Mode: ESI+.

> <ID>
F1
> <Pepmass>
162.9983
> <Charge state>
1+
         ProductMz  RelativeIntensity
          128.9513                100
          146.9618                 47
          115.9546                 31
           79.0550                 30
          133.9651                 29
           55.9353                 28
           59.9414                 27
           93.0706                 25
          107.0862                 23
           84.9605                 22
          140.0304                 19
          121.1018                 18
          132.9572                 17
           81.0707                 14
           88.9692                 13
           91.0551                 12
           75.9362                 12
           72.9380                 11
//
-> No annotation. Observed at 17 s.

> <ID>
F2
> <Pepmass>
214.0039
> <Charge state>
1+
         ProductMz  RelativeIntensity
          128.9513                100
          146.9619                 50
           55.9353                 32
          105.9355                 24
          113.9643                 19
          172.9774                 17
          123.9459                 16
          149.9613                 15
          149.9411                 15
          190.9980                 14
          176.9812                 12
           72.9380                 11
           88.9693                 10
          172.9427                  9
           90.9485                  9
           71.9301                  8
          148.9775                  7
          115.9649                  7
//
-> Reads as inorganic or metal-containing ion. Observed at 17 s.

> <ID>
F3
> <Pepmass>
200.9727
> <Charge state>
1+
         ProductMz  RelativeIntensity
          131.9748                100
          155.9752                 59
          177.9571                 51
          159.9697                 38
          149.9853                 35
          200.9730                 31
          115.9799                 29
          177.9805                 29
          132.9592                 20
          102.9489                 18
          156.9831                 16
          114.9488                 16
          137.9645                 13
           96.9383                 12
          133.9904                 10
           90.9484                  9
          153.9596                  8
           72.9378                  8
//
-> Reads as inorganic or metal-containing ion. Observed at 17 s.

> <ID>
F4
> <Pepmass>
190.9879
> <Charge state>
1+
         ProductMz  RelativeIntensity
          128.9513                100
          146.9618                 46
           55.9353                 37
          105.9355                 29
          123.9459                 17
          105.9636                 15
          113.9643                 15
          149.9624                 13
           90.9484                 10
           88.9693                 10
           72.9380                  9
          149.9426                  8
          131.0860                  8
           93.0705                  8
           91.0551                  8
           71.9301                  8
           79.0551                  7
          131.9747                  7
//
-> Reads as inorganic or metal-containing ion. Observed at 17 s.

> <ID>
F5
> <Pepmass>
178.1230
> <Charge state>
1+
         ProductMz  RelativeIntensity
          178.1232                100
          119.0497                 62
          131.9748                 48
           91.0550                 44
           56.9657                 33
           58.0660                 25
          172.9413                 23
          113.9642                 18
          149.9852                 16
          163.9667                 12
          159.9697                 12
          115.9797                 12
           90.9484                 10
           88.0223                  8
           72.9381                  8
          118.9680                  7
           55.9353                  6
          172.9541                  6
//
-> Ion formula C11H16NO+; adduct and structure open. Observed at 18 s.

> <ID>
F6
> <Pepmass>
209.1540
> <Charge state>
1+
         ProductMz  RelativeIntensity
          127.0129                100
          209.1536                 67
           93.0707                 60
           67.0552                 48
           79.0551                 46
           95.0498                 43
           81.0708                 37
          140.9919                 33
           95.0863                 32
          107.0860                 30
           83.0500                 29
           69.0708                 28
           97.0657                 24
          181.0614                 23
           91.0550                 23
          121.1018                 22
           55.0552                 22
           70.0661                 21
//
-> By mass alone: 121.1018 C9H13+, 107.0860 C8H11+, 97.0657 C6H9O+, 95.0863 C7H11+, 95.0498 C6H7O+, 93.0707 C7H9+, 91.0550 C7H7+, 83.0500 C5H7O+, 81.0708 C6H9+, 79.0551 C6H7+, 69.0708 C5H9+, 67.0552 C5H7+. Observed at 18 s.

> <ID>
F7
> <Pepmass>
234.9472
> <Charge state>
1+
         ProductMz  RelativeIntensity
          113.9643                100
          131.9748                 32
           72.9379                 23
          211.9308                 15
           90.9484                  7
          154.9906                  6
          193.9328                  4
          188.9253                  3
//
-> Reads as inorganic or metal-containing ion. Observed at 18 s.

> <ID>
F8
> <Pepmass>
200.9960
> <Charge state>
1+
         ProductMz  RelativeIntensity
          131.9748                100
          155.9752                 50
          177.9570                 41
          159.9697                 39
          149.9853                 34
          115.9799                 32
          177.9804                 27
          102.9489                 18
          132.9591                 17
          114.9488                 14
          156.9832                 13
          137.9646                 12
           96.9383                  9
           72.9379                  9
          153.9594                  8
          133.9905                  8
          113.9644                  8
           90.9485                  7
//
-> Reads as inorganic or metal-containing ion. Observed at 18 s.

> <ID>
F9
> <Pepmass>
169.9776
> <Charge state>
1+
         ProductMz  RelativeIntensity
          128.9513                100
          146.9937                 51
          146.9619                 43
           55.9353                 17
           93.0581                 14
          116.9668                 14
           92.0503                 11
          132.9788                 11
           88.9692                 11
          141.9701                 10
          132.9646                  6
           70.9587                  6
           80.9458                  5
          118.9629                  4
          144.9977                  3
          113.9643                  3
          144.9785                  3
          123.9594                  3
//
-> Reads as inorganic or metal-containing ion. Observed at 19 s.

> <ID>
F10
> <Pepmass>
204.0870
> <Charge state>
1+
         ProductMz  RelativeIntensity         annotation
           60.0453                100          C2H6NO+
          128.9511                 31
          126.0556                 18         C6H8NO2+
           84.0452                 16          C4H6NO+
          146.9618                 15
           85.0293                 11          C4H5O2+
          204.0869                 10 C8H14NO5+ (precursor)
           84.9607                  9
          138.0553                  9         C7H8NO2+
          144.0661                  8        C6H10NO3+
          181.0036                  7
          180.9771                  7
           55.9354                  6
           81.0710                  6            C6H9+
           91.0549                  5            C7H7+
          150.9679                  5
          169.0897                  5
          134.1042                  4
//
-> Ion formula probably C8H14NO5+. This scan alone may not settle the call. Observed at 19 s.

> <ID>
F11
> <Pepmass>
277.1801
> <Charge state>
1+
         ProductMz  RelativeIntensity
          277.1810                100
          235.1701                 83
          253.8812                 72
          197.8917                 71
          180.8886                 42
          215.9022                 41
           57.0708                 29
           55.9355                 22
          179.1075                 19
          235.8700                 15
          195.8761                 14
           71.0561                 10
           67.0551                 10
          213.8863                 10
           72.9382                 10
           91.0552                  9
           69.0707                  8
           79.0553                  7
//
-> Ion formula probably C17H25O3+. Observed at 20 s.

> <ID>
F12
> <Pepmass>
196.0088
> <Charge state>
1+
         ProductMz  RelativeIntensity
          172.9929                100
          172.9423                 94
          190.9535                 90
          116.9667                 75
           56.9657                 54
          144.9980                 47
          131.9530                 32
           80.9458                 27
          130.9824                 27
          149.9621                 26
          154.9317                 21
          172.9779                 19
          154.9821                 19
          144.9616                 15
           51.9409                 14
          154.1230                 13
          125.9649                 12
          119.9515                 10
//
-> Reads as inorganic or metal-containing ion. This scan alone may not settle the call. Observed at 20 s.

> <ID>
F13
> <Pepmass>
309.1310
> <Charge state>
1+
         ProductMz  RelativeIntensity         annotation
          309.1309                100 C14H22NaO6+ (precursor)
           83.0863                 11           C6H11+
          208.8835                 11
           95.0862                 10           C7H11+
           81.0705                  9            C6H9+
           72.9380                  9
           55.0552                  8            C4H7+
           69.0707                  8            C5H9+
           84.9605                  8
          285.8647                  8
           91.0548                  8            C7H7+
          219.2127                  6
          175.1099                  5       C10H16NaO+
//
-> Ion formula probably C14H22NaO6+. Observed at 20 s.

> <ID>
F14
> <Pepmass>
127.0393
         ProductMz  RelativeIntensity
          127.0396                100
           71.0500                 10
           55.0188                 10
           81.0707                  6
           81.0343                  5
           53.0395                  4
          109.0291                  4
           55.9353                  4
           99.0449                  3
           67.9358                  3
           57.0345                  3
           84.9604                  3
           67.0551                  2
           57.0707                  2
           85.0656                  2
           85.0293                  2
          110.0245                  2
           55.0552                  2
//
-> Precursor loses H2O to 109.0291, CO to 99.0449, CH2O2 to 81.0343, C2H2O3 to 53.0395. By mass alone: 109.0291 C6H5O2+, 99.0449 C5H7O2+, 85.0293 C4H5O2+, 81.0343 C5H5O+, 71.0500 C4H7O+, 67.0551 C5H7+, 53.0395 C4H5+. Observed at 21 s.

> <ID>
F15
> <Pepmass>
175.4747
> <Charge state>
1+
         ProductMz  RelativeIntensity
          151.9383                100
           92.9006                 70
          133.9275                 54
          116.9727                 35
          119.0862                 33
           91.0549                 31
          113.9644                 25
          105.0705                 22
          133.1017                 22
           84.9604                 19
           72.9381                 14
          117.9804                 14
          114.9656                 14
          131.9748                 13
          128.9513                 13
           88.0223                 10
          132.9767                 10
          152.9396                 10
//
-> No confident match or formula. Observed at 21 s.

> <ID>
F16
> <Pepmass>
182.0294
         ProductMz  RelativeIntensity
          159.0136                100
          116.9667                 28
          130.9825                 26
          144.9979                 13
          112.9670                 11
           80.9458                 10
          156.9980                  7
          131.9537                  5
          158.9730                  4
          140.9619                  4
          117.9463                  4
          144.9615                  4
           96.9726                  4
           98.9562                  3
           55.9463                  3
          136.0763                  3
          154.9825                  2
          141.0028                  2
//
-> Reads as inorganic or metal-containing ion. Observed at 21 s.

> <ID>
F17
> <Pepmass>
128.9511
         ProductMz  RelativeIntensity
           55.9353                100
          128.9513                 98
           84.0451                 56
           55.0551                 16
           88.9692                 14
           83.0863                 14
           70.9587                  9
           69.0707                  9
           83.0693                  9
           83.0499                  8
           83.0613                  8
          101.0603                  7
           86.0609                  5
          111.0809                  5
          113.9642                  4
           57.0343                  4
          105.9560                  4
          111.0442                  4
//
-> Reads as inorganic or metal-containing ion. Observed at 21 s.

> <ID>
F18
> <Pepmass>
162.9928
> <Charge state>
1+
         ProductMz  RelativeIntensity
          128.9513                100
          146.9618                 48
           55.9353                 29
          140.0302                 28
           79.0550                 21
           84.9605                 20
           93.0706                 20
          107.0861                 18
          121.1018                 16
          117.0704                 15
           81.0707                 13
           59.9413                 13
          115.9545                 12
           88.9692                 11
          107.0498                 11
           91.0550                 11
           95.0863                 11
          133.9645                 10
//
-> Reads as inorganic or metal-containing ion. Observed at 22 s.

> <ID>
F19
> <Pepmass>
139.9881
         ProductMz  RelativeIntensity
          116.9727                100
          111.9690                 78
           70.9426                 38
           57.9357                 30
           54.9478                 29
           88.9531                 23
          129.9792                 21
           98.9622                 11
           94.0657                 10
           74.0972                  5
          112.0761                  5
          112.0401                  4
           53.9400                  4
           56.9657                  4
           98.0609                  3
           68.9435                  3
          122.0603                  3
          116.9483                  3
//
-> Reads as inorganic or metal-containing ion. Observed at 23 s.

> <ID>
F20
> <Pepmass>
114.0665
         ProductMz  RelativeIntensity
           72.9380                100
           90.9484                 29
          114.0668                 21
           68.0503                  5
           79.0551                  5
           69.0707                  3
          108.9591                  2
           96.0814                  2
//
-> Ion formula probably C4H8N3O+. Some main peaks are unassigned, so the spectrum may be mixed. Observed at 23 s.

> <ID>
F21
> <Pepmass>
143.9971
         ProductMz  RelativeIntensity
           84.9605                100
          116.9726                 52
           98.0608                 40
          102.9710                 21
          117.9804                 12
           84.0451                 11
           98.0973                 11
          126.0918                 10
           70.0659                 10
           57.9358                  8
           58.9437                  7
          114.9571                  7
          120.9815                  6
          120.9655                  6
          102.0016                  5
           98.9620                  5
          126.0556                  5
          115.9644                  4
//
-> Reads as inorganic or metal-containing ion. This scan alone may not settle the call. Observed at 24 s.

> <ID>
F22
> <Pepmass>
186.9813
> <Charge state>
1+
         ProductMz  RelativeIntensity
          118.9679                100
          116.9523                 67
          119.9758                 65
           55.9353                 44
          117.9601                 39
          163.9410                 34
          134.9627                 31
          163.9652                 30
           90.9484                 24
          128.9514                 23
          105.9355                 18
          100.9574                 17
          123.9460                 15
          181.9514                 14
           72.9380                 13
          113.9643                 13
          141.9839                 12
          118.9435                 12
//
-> Reads as inorganic or metal-containing ion. Observed at 25 s.

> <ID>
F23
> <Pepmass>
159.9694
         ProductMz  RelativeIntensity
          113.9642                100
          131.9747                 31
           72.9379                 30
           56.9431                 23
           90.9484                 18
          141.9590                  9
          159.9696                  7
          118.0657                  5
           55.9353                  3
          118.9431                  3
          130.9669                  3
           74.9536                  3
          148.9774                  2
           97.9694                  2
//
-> Reads as inorganic or metal-containing ion. Observed at 25 s.

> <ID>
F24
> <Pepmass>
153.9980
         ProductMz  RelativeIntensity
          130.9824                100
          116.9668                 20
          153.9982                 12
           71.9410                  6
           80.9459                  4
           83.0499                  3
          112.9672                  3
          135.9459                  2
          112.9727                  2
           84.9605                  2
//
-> Reads as inorganic or metal-containing ion. Observed at 26 s.

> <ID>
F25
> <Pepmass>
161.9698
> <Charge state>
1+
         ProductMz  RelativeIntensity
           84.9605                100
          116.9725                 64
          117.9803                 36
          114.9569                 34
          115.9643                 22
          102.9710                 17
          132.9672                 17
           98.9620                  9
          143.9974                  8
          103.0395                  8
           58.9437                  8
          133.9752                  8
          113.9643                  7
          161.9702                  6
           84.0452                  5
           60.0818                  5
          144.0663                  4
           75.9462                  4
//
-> Reads as inorganic or metal-containing ion. Observed at 26 s.

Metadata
Acquired on: Q Exactive Plus
Method: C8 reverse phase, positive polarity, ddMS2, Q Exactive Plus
Run type: blank
Study: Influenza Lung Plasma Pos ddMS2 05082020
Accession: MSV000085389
